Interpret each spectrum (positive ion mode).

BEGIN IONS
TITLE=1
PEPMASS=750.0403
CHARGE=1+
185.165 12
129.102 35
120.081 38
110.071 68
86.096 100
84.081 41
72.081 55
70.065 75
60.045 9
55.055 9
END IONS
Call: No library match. Formula: undetermined. Fragments with one fitting formula: 129.102 C6H13N2O+, 120.081 C8H10N+, 110.071 C5H8N3+, 86.096 C5H12N+, 84.081 C5H10N+, 72.081 C4H10N+, 70.065 C4H8N+, 60.045 C2H6NO+, 55.055 C4H7+. Often a marker: 120.081 (phenylalanine immonium), 110.071 (histidine immonium), 86.096 (leucine or isoleucine immonium); isomers are possible. Elutes at 266 s.

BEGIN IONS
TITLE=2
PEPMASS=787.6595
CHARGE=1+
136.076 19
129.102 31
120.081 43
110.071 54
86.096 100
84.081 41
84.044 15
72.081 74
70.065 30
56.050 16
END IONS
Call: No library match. Formula: undetermined. Fragments with one fitting formula: 136.076 C8H10NO+, 129.102 C6H13N2O+, 120.081 C8H10N+, 110.071 C5H8N3+, 86.096 C5H12N+, 84.081 C5H10N+, 84.044 C4H6NO+, 72.081 C4H10N+, 70.065 C4H8N+, 56.050 C3H6N+. Often a marker: 136.076 (tyrosine immonium), 120.081 (phenylalanine immonium), 110.071 (histidine immonium); isomers are possible. Elutes at 275 s.

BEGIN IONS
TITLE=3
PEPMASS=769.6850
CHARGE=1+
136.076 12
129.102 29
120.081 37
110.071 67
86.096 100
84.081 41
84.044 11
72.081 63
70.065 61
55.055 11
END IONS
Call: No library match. Formula: undetermined. Fragments with one fitting formula: 136.076 C8H10NO+, 129.102 C6H13N2O+, 120.081 C8H10N+, 110.071 C5H8N3+, 86.096 C5H12N+, 84.081 C5H10N+, 84.044 C4H6NO+, 72.081 C4H10N+, 70.065 C4H8N+, 55.055 C4H7+. Often a marker: 120.081 (phenylalanine immonium), 110.071 (histidine immonium), 86.096 (leucine or isoleucine immonium); isomers are possible. Elutes at 276 s.

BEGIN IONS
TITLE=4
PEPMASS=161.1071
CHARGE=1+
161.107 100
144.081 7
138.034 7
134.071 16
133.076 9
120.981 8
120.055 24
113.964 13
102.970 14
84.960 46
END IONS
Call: Best ion formula, uncertain: C10H13N2+. The call may need more than this one scan. Elutes at 299 s.

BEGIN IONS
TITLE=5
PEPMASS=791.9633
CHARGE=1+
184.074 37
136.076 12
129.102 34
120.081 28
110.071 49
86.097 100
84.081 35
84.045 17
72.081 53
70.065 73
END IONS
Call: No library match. Formula: undetermined. Fragments with one fitting formula: 136.076 C8H10NO+, 129.102 C6H13N2O+, 120.081 C8H10N+, 110.071 C5H8N3+, 86.097 C5H12N+, 84.081 C5H10N+, 84.045 C4H6NO+, 72.081 C4H10N+, 70.065 C4H8N+. Often a marker: 120.081 (phenylalanine immonium), 110.071 (histidine immonium), 84.081 (lysine or pipecolate immonium); isomers are possible. Elutes at 309 s.

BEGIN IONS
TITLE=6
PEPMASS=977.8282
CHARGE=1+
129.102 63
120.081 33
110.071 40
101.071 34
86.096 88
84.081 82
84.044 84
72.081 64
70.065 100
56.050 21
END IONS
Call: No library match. Formula: undetermined. Fragments with one fitting formula: 129.102 C6H13N2O+, 120.081 C8H10N+, 110.071 C5H8N3+, 101.071 C4H9N2O+, 86.096 C5H12N+, 84.081 C5H10N+, 84.044 C4H6NO+, 72.081 C4H10N+, 70.065 C4H8N+, 56.050 C3H6N+. Often a marker: 120.081 (phenylalanine immonium), 110.071 (histidine immonium), 86.096 (leucine or isoleucine immonium); isomers are possible. Elutes at 316 s.

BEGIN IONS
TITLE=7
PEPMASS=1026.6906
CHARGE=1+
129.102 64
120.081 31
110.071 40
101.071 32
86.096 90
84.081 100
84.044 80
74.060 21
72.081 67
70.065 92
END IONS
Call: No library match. Formula: undetermined. Fragments with one fitting formula: 129.102 C6H13N2O+, 120.081 C8H10N+, 110.071 C5H8N3+, 101.071 C4H9N2O+, 86.096 C5H12N+, 84.081 C5H10N+, 84.044 C4H6NO+, 74.060 C3H8NO+, 72.081 C4H10N+, 70.065 C4H8N+. Often a marker: 120.081 (phenylalanine immonium), 110.071 (histidine immonium), 86.096 (leucine or isoleucine immonium); isomers are possible. Elutes at 324 s.

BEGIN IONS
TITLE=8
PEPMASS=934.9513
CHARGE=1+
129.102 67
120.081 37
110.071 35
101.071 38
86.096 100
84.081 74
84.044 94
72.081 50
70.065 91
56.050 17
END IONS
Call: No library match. Formula: undetermined. Fragments with one fitting formula: 129.102 C6H13N2O+, 120.081 C8H10N+, 110.071 C5H8N3+, 101.071 C4H9N2O+, 86.096 C5H12N+, 84.081 C5H10N+, 84.044 C4H6NO+, 72.081 C4H10N+, 70.065 C4H8N+, 56.050 C3H6N+. Often a marker: 120.081 (phenylalanine immonium), 110.071 (histidine immonium), 86.096 (leucine or isoleucine immonium); isomers are possible. Elutes at 335 s.

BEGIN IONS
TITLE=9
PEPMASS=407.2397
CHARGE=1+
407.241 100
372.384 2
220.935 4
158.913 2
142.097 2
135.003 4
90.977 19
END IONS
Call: Best ion formula, uncertain: C21H36NaO6+. Another ion of the same compound would help confirm this. Elutes at 343 s.

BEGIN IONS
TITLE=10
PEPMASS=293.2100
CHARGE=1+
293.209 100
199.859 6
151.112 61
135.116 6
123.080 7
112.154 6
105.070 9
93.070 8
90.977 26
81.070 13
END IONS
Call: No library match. Formula: undetermined. Fragments with one fitting formula: 151.112 C10H15O+, 105.070 C8H9+, 93.070 C7H9+, 81.070 C6H9+. Elutes at 347 s.

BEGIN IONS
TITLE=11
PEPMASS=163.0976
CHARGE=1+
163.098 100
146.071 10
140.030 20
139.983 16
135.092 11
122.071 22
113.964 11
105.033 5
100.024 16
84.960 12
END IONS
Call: Best ion formula, uncertain: C8H11N4+. The call may need more than this one scan. Elutes at 352 s.

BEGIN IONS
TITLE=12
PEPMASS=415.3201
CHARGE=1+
415.321 100 C27H43O3+ precursor
397.310 63 C27H41O2+ (H2O lost)
343.130 52
109.101 23 C8H13+
97.065 22 C6H9O+
95.086 21 C7H11+
90.977 27
83.049 12 C5H7O+
81.070 24 C6H9+
80.948 22
END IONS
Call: C27H43O3+; most likely C27H42O3 as [M+H]+. No structure assigned. Class: Steroids and steroid derivatives. Confidence 0.75. Elutes at 383 s.

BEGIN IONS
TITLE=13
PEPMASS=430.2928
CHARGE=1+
399.251 35 C18H40O7P+ (CH5N lost)
299.161 75 C12H28O6P+
199.073 100 C6H16O5P+
158.964 12
143.010 13 C2H8O5P+
101.096 41 C6H13O+
90.977 20
83.086 25 C6H11+
57.070 53 C4H9+
55.055 20 C4H7+
END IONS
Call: Best ion formula, uncertain: C19H45NO7P+. Confidence 0.61. Elutes at 395 s.

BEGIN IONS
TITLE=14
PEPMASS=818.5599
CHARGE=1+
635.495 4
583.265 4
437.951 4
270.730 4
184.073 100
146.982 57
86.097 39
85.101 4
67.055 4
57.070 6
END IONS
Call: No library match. Formula: undetermined. Fragments with one fitting formula: 86.097 C5H12N+, 57.070 C4H9+. Elutes at 437 s.

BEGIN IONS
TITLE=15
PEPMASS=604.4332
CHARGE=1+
604.430 7 C32H63NO7P+ precursor
184.073 100 C5H15NO4P+
125.000 5 C2H6O4P+
104.107 96 C5H14NO+
86.097 14 C5H12N+
END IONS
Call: Tentatively the lipid LPC 24:2 (C32H62NO7P, [M+H]+). Confidence 0.63. Elutes at 472 s.

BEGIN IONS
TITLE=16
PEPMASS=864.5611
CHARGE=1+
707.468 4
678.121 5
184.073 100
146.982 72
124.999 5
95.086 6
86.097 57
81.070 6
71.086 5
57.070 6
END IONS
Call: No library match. Formula: undetermined. Fragments with one fitting formula: 95.086 C7H11+, 86.097 C5H12N+, 81.070 C6H9+, 57.070 C4H9+. Elutes at 495 s.

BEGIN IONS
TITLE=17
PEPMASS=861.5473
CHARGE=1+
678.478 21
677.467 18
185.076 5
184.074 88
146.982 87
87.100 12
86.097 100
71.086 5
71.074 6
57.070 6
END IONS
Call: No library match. Formula: undetermined. Fragments with one fitting formula: 86.097 C5H12N+, 71.086 C5H11+, 57.070 C4H9+. Elutes at 501 s.

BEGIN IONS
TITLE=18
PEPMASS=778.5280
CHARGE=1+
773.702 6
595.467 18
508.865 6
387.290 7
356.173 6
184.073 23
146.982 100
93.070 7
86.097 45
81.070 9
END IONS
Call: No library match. Formula: undetermined. Fragments with one fitting formula: 93.070 C7H9+, 86.097 C5H12N+, 81.070 C6H9+. Elutes at 540 s.

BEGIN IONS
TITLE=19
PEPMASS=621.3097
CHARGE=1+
509.188 49
453.122 25 C21H27O7P2+
335.175 16 C12H33O6P2+
279.115 34 C15H20O3P+
271.205 26 C19H27O+
241.062 9 C11H14O4P+
223.052 100 C11H12O3P+
215.142 15 C15H19O+
213.164 6 C16H21+
57.070 32 C4H9+
END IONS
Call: Tentatively CC(C)(C)c1ccc(OP2OCC3(CO2)COP(=O)(Oc2ccc(C(C)(C)C)cc2C(C)(C)C)OC3)c(C(C)(C)C)c1 or a related isomer (C33H50O7P2, [M+H]+). Confidence 0.51. Elutes at 543 s.
